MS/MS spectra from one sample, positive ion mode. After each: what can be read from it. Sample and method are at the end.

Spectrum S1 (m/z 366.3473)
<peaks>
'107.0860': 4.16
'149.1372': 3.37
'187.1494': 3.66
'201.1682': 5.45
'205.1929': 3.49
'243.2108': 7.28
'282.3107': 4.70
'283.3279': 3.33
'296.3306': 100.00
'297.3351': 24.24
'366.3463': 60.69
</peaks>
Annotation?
Candidate ion formulas, none certain: C22H44N3O+, score 0.29. Eluted at 9.3 min.

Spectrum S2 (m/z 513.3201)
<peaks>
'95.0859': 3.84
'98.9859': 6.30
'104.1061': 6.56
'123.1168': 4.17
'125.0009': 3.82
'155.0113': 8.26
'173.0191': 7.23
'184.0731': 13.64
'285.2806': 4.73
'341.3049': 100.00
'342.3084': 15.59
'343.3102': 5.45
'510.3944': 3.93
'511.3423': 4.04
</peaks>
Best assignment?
Likely the lipid LPG 18:0 (C24H49O9P, [M+H]+). (p = 0.77). Eluted at 9.4 min.

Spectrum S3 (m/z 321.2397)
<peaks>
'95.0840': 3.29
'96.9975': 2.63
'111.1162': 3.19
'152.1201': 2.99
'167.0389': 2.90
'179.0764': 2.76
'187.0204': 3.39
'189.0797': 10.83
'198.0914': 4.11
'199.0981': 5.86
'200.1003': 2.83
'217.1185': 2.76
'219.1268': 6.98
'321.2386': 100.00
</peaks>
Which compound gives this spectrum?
Best ion formula, uncertain: C18H34NaO3+. A better scan would help confirm this. Eluted at 9.4 min.

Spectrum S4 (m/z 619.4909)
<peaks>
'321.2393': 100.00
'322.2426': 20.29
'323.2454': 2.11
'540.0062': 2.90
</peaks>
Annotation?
Best ion formula, uncertain: C36H68NaO6+. (p = 0.82). Eluted at 9.4 min.

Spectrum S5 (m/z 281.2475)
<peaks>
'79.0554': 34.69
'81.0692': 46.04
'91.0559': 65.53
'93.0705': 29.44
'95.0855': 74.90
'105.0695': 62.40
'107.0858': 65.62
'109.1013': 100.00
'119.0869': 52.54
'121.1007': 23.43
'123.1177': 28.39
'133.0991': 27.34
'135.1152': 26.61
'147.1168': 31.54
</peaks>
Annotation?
The ion is C18H33O2+. A better scan would help confirm this. (p = 0.98). Eluted at 9.4 min.

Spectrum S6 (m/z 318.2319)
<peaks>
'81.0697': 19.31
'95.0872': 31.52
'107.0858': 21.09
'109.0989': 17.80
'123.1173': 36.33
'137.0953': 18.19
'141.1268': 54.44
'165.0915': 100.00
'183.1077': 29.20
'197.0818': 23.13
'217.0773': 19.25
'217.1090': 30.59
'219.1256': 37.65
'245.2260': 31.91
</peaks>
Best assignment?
Fragments with one fitting formula: 123.1173 C9H15+, 107.0858 C8H11+, 81.0697 C6H9+. Eluted at 9.4 min.

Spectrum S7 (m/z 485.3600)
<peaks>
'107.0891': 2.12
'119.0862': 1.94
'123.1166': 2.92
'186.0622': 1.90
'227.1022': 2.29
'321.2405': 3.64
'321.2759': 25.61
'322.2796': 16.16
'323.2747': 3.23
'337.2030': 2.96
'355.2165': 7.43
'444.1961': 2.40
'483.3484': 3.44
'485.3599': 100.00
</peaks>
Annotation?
Fragments with one fitting formula: 123.1166 C9H15+, 119.0862 C9H11+. Eluted at 9.5 min.

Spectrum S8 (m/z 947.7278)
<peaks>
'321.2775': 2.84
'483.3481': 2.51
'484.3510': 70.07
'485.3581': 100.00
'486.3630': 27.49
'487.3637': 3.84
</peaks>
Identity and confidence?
Best ion formula, uncertain: C58H100NaO8+. This ion alone may not settle the call. (p = 0.73). Eluted at 9.6 min.

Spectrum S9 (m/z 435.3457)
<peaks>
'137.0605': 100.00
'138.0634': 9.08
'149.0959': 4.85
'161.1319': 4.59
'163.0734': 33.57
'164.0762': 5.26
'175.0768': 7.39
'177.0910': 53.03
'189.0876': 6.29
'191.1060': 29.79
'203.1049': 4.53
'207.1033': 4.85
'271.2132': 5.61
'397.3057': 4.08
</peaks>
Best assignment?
Best ion formula, uncertain: C27H47O4+. This ion alone may not settle the call. Eluted at 9.6 min.

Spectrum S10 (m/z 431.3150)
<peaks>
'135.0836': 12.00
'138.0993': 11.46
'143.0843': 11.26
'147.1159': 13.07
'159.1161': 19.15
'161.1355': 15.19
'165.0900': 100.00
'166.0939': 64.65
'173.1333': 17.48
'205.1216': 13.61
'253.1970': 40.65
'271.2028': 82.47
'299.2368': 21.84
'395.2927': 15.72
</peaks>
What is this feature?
Precursor loses 2 H2O to 395.2927. The ion is C27H43O4+. A better scan would help confirm this. Eluted at 9.6 min.

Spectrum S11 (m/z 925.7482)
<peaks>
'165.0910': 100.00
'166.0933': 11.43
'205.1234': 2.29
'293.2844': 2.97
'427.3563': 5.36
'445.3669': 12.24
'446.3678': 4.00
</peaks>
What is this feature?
Best ion formula, uncertain: C58H101O8+. Class: Prenol lipids. (p = 0.80). Eluted at 9.7 min.
Chance of each structure for C29H50O4 [2M+H]+: Cc1c(C)c2c(c(C)c1O)CCC(C)(CCCC(C)CCCC(C)(O)CCCC(C)(C)O)O2: 24%; CC1=C(C)C(=O)C(CCC(C)(O)CCCC(C)CCCC(C)CCCC(C)CO)=C(C)C1=O: 10%; CC1=C(C)C(=O)C(CCC(C)(O)CCCC(C)CCCC(C)CCCC(C)(C)O)=C(C)C1=O: 5%; Cc1c(C)c2c(c(C)c1O)CCC(C)(CCCC(C)CC(O)CC(C)CCCC(C)(C)O)O2: 4%; something else: 57%

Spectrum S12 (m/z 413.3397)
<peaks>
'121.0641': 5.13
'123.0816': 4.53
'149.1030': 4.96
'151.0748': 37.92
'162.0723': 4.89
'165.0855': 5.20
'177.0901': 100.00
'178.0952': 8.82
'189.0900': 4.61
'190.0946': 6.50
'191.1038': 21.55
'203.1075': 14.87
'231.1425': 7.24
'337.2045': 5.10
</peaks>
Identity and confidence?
Candidate ion formulas, none certain: C28H45O2+, score 0.60. Eluted at 9.7 min.

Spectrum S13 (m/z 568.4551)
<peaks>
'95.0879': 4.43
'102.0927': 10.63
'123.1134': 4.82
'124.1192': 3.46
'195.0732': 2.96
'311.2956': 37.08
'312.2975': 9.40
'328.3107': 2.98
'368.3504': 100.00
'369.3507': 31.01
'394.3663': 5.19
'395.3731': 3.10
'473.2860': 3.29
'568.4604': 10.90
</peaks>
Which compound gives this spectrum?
C33H62NO6+; most likely C33H61NO6 as [M+H]+. No structure assigned. A better scan would help confirm this. (p = 0.80). Eluted at 9.8 min.
Chance of each structure for C33H61NO6 [M+H]+: CCCCCCCCCCCCCCCCCC(=O)OCCN1C(C)(C)CC(OC(=O)CCC(=O)O)CC1(C)C (in silico): 16%; something else: 84%

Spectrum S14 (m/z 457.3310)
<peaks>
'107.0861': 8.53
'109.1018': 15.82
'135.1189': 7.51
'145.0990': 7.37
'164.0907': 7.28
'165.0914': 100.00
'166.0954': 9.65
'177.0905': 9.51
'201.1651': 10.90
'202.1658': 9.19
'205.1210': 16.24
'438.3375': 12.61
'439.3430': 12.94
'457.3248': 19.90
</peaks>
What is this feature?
C29H45O4+; most likely C29H44O4 as [M+H]+. No structure assigned. Class: Prenol lipids. (p = 0.78). Eluted at 9.8 min.
Chance of each structure for C29H44O4 [M+H]+: CC(=CCCC(C)=CCCC1(C)CCc2c(C)c(O)c(C)c(C)c2O1)CCC=C(CO)CO: 40%; something else: 60%

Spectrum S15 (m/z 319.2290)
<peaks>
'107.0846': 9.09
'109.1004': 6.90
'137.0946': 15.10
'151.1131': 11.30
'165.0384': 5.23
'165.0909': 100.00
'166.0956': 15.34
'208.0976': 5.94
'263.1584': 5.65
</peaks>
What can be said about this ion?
Fragments with one fitting formula: 109.1004 C8H13+, 107.0846 C8H11+. Candidate ion formulas, none certain: C17H35O3S+, score 0.12. Eluted at 9.9 min.

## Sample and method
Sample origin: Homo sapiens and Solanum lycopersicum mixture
Mass spectrometer: maXis
Preparation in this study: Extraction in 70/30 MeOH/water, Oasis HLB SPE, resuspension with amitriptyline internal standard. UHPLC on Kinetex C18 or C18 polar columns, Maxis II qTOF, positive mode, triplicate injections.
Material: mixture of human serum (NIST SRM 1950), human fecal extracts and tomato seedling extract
Serum percent: 25
Extract: 70/30 methanol/water, SPE Oasis HLB
Dataset: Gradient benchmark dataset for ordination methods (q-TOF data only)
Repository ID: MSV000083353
